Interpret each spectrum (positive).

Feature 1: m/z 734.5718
177.1132 , 27
184.0732 , 999 "C5H15NO4P+"
185.0744 , 47
547.3250 , 31
734.5717 , 133 "C40H81NO8P+ (precursor)"
Assignment: Tentative composition C40H81NO8P+. Likely class: Glycerophospholipids. tR 468 s.

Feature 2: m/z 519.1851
103.0533 , 44 "C8H7+"
105.0700 , 75 "C8H9+"
131.0482 , 205 "C7H5N3+•"
132.0537 , 43
133.0647 , 339 "C9H9O+"
134.0667 , 46
143.0560 , 35
151.0391 , 489
152.0433 , 58
153.0522 , 32
161.0597 , 999 "C10H9O2+"
162.0647 , 120
163.0391 , 34
163.0742 , 81
165.0584 , 45
187.0742 , 49
195.0673 , 126 "C11H7N4+"
215.0713 , 33
Assignment: Tentative composition C22H32KN4O8+. This ion alone may not settle the call. tR 225 s.

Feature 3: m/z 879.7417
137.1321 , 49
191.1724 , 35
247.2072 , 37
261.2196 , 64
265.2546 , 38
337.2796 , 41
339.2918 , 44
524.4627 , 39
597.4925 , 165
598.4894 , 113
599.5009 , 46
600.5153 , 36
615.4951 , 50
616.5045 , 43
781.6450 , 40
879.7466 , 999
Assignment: Tentative composition C57H99O6+. tR 683 s.

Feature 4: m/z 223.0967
115.0541 , 68 "C9H7+"
119.0501 , 63 "C8H7O+"
121.0652 , 82 "C8H9O+"
131.0483 , 40
133.0634 , 53
134.0732 , 56
146.0711 , 157
147.0457 , 146
147.0793 , 95
149.0954 , 59 "C10H13O+"
161.0599 , 59 "C10H9O2+"
162.0684 , 255 "C10H10O2+•"
163.0728 , 64
177.0911 , 999 "C11H13O2+"
178.0939 , 92
190.0628 , 138 "C11H10O3+•"
205.0850 , 760
206.0898 , 106
Assignment: Tentative composition C12H15O4+. The call may need more than this one scan. tR 268 s.
Possible structures for C12H14O4 [M+H]+ (probability): dimecrotic acid, COc1ccc(C(C)=CC(=O)O)c(OC)c1, p=18%; 3-ethyl-5,7-dimethoxy-3H-2-benzofuran-1-one, CCC1OC(=O)c2c(OC)cc(OC)cc21, p=5%; COc1cc2c(c(OC)c1)C(=O)OC(C)C2, p=3%; other, p=74%

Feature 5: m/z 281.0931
194.0838 , 45
211.0857 , 40
218.0853 , 42
219.0909 , 207
221.0735 , 43
222.0750 , 140
223.0769 , 40
235.0871 , 634 "C15H11N2O+"
236.0923 , 94
237.1027 , 557 "C15H13N2O+"
238.1044 , 135
253.1008 , 76
263.0812 , 145 "C16H11N2O2+"
281.0924 , 999 "C16H13N2O3+ (precursor)"
Assignment: Likely formula C16H12N2O3 ([M+H]+, ion C16H13N2O3+). tR 219 s.

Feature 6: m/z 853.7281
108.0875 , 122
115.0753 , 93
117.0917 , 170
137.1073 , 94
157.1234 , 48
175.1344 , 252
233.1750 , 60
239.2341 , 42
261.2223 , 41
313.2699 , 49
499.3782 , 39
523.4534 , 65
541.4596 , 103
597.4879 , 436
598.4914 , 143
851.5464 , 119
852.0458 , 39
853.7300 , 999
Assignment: Tentative composition C55H97O6+. tR 646 s.

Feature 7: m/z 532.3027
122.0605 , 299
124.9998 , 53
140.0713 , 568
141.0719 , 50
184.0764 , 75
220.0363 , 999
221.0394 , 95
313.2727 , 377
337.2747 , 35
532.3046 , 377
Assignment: Low-mass fragments fit 140.0713 C7H10NO2+, 122.0605 C7H8NO+. tR 434 s.

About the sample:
Source given for the study: food metagenome
Mass spectrometer: maXis
Method: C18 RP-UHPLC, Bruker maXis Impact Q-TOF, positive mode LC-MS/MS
Extract: ethanol
Material: food and beverage
Data set: Global Foodomics dataset 3500
Accession: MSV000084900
